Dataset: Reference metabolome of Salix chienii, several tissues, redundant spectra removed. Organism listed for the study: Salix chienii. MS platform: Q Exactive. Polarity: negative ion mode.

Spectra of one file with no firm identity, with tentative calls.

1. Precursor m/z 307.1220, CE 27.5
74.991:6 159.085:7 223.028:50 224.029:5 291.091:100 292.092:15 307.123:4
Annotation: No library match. Tentative formulas, best first: C13H23O6S-, score 0.66; C16H20ClN2O2-, score 0.33. The first would be C13H24O6S as [M-H]-. Assuming C13H23O6S-: assigned ions: 291.091 C12H19O6S-, 223.028 C7H11O6S-, 159.085 C8H15OS-, 74.991 C2H3OS-.

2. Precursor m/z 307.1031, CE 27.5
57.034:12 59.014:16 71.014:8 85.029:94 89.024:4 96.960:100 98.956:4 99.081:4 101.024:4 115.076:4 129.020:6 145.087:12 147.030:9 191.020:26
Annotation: Ion formula probably C12H19O9-.
Assigned peaks: 191.020 C6H7O7- | 147.030 C5H7O5- | 145.087 C7H13O3- | 129.020 C5H5O4- | 101.024 C4H5O3- | 89.024 C3H5O3- | 85.029 C4H5O2- | 71.014 C3H3O2- | 59.014 C2H3O2- | 57.034 C3H5O-

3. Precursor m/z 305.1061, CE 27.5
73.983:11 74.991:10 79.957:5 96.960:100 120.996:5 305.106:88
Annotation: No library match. Tentative formulas, best first: C13H21O6S-, score 0.43.

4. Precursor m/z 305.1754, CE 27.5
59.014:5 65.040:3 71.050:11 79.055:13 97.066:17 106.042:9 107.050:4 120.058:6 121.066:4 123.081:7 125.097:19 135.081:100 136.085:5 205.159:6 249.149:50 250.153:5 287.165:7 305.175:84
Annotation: A weak lead: FA 18:5;O2, C18H26O4, [M-H]-.
Assigned peaks: 305.175 C18H25O4- precursor | 287.165 C18H23O3- | 249.149 C15H21O3- | 205.159 C14H21O- | 135.081 C9H11O- | 125.097 C8H13O- | 123.081 C8H11O- | 121.066 C8H9O- | 97.066 C6H9O- | 79.055 C6H7- | 71.050 C4H7O- | 59.014 C2H3O2-

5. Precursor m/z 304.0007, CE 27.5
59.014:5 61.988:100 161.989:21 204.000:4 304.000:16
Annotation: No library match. No confident formula.

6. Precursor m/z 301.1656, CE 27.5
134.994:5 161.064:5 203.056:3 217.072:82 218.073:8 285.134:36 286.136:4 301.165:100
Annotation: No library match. Tentative formulas, best first: C15H25O6-, score 0.83. The first would be C15H26O6 as [M-H]-. Assuming C15H25O6-: main product ions: 285.134 C14H21O6-, 217.072 C9H13O6-, 203.056 C8H11O6-, 134.994 C3H3O6-.

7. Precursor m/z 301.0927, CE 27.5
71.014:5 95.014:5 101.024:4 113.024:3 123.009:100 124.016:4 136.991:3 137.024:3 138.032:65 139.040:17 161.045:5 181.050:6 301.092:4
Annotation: [M-H]- of C13H18O8; a weak lead is Tachioside, COc1cc(OC2OC(CO)C(O)C(O)C2O)ccc1O or something close to it. Class: Organooxygen compounds.
Possible structures for C13H18O8 [M-H]- (probability): Tachioside, COc1cc(OC2OC(CO)C(O)C(O)C2O)ccc1O, p=0.18 | Methoxybenzenediol + O-Hex, COc1cc(O)ccc1OC1OC(CO)C(O)C(O)C1O, p=0.05 | none of these, p=0.77
Assigned peaks: 301.092 C13H17O8- precursor | 181.050 C9H9O4- | 161.045 C6H9O5- | 139.040 C7H7O3- | 138.032 C7H6O3-• | 95.014 C5H3O2- | 71.014 C3H3O2-

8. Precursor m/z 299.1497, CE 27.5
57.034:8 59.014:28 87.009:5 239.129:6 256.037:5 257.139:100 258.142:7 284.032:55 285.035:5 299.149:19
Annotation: Ion formula probably C15H23O6-.
Possible structures for C15H24O6 [M-H]- (probability): CC(=O)OC1CCC(=O)COC1(C)CCCC(C)C(=O)O, p=0.24 | none of these, p=0.76
Assigned peaks: 299.149 C15H23O6- precursor | 257.139 C13H21O5- | 239.129 C13H19O4- | 87.009 C3H3O3- | 59.014 C2H3O2- | 57.034 C3H5O-
